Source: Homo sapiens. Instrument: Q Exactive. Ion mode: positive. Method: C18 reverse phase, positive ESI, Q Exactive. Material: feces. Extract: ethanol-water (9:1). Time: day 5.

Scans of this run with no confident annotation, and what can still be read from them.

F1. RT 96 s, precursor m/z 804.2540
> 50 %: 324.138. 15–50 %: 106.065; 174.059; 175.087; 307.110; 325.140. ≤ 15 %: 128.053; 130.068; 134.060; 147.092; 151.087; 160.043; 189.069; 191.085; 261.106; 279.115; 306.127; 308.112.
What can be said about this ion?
Small ions: 151.087 C8H11N2O+, 147.092 C9H11N2+, 106.065 C7H8N+.

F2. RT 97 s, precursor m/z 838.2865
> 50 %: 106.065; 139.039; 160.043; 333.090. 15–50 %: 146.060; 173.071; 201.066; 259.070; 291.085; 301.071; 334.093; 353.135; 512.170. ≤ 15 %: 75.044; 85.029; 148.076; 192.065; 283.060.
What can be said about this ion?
Small ions: 139.039 C7H7O3+, 106.065 C7H8N+, 85.029 C4H5O2+, 75.044 C3H7O2+.

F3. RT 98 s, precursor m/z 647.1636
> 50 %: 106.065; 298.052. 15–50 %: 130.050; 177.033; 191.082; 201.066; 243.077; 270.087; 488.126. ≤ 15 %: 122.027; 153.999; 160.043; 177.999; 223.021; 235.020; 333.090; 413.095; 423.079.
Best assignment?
Small ions: 130.050 C5H8NO3+, 106.065 C7H8N+.
